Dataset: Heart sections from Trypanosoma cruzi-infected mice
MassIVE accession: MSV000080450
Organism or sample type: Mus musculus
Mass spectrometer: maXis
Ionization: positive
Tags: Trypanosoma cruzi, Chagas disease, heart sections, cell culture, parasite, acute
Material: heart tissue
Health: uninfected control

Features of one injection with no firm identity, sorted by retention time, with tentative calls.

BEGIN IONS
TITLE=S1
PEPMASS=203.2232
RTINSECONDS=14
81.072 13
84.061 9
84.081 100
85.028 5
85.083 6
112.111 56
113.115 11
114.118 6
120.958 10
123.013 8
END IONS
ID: Likely Spermine, NCCCNCCCCNCCCN (C10H26N4, [M+H]+).
Ranked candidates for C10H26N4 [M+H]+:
0.85 Spermine, NCCCNCCCCNCCCN
0.15 other
Peaks:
84.081 = C5H10N+

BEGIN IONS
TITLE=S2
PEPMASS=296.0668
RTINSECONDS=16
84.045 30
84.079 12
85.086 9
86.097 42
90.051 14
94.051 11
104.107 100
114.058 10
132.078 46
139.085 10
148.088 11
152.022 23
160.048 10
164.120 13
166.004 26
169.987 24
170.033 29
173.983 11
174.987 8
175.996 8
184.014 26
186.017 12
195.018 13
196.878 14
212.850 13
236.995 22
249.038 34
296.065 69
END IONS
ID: Likely Glycero-3-phosphocholine, C[N+](C)(C)CCOP(=O)([O-])OCC(O)CO (C8H20NO6P, [M+K]+). This scan alone may not settle the call.
Ranked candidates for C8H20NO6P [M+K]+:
0.77 Glycero-3-phosphocholine, C[N+](C)(C)CCOP(=O)([O-])OCC(O)CO
0.23 other
Peaks:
84.045 = C4H6NO+
86.097 = C5H12N+
94.051 = C2H8NO3+
104.107 = C5H14NO+ choline
166.004 = C2H10KNO3P+
195.018 = C4H13KO4P+
296.065 = precursor

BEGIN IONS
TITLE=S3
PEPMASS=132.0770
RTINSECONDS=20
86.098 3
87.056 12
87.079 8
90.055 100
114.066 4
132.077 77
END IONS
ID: Likely Creatine, CN(CC(=O)O)C(=N)N (C4H9N3O2, [M+H]+). Likely class: Carboxylic acids and derivatives. This scan alone may not settle the call.
Ranked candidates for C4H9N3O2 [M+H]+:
0.76 Creatine, CN(CC(=O)O)C(=N)N
0.24 other
Peaks:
87.056 = C3H7N2O+
90.055 = C3H8NO2+
132.077 = precursor

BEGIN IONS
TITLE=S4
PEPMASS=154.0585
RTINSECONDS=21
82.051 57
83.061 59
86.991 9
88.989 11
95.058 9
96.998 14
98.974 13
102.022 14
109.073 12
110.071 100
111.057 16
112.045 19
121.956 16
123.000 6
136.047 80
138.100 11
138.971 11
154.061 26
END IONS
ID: Ion formula probably C4H9N3NaO2+. This scan alone may not settle the call.

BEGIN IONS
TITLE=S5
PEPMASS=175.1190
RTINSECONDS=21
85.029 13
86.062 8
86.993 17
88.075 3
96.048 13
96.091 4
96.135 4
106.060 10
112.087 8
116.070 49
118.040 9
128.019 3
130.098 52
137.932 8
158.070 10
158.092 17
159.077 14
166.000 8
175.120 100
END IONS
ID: [M+H]+ of C6H14N4O2; a weak lead is Arginine, NC(N)=NCCCC(N)C(=O)O or something close to it.
Ranked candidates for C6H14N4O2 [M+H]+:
0.47 Arginine, NC(N)=NCCCC(N)C(=O)O
0.53 other
Peaks:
85.029 = C4H5O2+
88.075 = C4H10NO+
112.087 = C5H10N3+
116.070 = C5H10NO2+
130.098 = C5H12N3O+
158.092 = C6H12N3O2+
175.120 = precursor

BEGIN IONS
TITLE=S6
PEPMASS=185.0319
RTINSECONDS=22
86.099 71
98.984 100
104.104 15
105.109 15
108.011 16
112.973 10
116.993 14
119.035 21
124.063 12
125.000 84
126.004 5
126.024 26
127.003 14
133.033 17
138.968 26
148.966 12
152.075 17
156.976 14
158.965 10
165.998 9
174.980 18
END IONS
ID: Composition C5H10KN2O3+; not identified further. This ion alone may not settle the call.

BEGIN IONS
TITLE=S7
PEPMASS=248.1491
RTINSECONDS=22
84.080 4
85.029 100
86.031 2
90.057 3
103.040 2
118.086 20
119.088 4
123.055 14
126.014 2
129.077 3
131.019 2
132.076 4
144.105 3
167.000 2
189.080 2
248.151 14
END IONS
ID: A weak lead: CAR 4:0;O, C11H21NO5, [M+H]+. This scan alone may not settle the call.
Peaks:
85.029 = C4H5O2+
118.086 = C5H12NO2+
248.151 = precursor

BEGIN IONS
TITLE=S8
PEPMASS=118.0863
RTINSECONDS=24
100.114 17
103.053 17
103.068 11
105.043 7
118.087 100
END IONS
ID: Composition C5H12NO2+; not identified further.

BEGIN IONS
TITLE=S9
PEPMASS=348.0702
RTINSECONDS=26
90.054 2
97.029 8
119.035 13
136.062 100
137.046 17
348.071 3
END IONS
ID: Likely adenosine 5'-monophosphate, Nc1ncnc2c1ncn2C1OC(COP(=O)(O)O)C(O)C1O (C10H14N5O7P, [M+H]+).
Ranked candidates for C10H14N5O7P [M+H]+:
0.80 adenosine 5'-monophosphate, Nc1ncnc2c1ncn2C1OC(COP(=O)(O)O)C(O)C1O
0.03 3'-AMP, Nc1ncnc2c1ncn2C1OC(CO)C(OP(=O)(O)O)C1O
0.17 other
Peaks:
97.029 = C5H5O2+
348.071 = precursor

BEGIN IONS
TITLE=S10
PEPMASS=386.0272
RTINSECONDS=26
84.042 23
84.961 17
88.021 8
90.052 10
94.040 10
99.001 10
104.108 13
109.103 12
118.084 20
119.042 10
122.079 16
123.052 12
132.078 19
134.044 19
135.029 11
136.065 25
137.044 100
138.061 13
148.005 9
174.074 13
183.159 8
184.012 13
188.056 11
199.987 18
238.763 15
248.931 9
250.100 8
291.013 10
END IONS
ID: By mass alone: 109.103 C8H13+, 104.108 C5H14NO+. No formula scored well. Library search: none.

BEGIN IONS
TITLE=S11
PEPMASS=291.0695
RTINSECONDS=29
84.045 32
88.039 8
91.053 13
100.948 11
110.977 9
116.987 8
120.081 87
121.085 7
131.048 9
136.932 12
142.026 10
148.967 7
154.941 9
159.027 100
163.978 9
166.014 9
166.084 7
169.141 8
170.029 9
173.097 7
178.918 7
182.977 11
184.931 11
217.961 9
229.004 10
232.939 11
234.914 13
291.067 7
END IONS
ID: Tentatively Inosine, O=c1nc[nH]c2c1ncn2C1OC(CO)C(O)C1O (C10H12N4O5, [M+Na]+). This scan alone may not settle the call.
Ranked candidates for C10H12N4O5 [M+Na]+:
0.69 Inosine, O=c1nc[nH]c2c1ncn2C1OC(CO)C(O)C1O
0.04 Allopurinol riboside, OCC1OC(n2ncc3c(O)ncnc32)C(O)C1O
0.27 other
Peaks:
84.045 = C4H6NO+
88.039 = C3H6NO2+
91.053 = C7H7+
120.081 = C8H10N+
142.026 = C7H5NNaO+
159.027 = C5H4N4NaO+
166.014 = C7H4NO4+
291.067 = precursor

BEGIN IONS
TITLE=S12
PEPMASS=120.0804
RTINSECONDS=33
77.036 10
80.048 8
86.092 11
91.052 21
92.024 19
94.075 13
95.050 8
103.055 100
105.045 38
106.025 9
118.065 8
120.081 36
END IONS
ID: Composition C8H10N+; not identified further. This scan alone may not settle the call.

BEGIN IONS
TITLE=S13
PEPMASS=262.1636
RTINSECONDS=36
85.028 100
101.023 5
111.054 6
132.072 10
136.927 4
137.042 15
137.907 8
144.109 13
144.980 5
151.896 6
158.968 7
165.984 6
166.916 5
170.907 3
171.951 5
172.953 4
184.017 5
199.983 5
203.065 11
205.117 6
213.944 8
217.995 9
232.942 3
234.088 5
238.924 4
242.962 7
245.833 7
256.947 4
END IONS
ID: Ion formula probably C12H24NO5+. This scan alone may not settle the call.
Peaks:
85.028 = C4H5O2+
101.023 = C4H5O3+

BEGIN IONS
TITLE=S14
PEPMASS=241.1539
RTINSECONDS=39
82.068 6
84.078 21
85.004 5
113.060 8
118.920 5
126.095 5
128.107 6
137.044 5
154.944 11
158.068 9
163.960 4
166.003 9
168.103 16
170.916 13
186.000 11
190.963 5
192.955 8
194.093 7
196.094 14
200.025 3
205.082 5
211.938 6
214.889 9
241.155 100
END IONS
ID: Ion formula probably C12H21N2O3+. This scan alone may not settle the call.

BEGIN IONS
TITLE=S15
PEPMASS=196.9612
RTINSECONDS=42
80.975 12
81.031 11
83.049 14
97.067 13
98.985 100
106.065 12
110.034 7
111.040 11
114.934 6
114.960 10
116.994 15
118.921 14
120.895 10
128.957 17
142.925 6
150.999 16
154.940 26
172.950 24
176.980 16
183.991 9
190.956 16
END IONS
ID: Reads as inorganic or metal-containing ion. This scan alone may not settle the call.

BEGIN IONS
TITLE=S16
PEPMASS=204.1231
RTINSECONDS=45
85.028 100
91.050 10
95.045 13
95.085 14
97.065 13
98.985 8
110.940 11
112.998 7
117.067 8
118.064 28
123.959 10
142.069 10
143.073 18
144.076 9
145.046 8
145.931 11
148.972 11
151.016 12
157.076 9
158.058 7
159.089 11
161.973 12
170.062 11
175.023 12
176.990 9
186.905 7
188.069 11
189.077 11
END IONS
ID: Ion formula probably C9H18NO4+.
Peaks:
85.028 = C4H5O2+
95.085 = C7H11+
97.065 = C6H9O+
118.064 = C8H8N+

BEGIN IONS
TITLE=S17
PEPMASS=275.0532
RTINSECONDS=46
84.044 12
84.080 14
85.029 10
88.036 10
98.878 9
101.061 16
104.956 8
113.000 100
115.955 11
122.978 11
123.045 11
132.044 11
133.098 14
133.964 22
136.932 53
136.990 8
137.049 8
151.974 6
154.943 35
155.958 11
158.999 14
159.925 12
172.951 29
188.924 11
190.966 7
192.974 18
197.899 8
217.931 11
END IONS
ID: Losses from the precursor: C6H10O5 to 113.000. By mass alone: 85.029 C4H5O2+, 84.080 C5H10N+. No formula scored well. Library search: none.

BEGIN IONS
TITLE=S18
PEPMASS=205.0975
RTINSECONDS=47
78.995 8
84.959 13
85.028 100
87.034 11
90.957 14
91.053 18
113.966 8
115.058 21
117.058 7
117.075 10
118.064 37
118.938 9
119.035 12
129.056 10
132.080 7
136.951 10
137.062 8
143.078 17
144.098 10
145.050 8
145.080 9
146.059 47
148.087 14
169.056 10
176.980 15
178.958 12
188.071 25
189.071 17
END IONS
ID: Tentatively Tryptophan, NC(Cc1c[nH]c2ccccc12)C(=O)O (C11H12N2O2, [M+H]+).
Ranked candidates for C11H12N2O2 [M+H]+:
0.58 Tryptophan, NC(Cc1c[nH]c2ccccc12)C(=O)O
0.42 other
Peaks:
85.028 = C4H5O2+
91.053 = C7H7+
118.064 = C8H8N+
132.080 = C9H10N+
146.059 = C9H8NO+
188.071 = C11H10NO2+

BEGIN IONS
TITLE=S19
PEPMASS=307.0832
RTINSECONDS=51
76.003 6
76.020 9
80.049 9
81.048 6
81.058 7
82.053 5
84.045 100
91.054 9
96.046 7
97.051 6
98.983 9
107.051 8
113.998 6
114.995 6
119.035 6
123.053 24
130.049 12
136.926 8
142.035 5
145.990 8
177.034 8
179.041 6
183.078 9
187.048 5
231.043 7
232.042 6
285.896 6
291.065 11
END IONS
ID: By mass alone: 96.046 C5H6NO+, 91.054 C7H7+, 84.045 C4H6NO+. Possible markers: 84.045 (glutamate or glutamine fragment). No formula scored well. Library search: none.
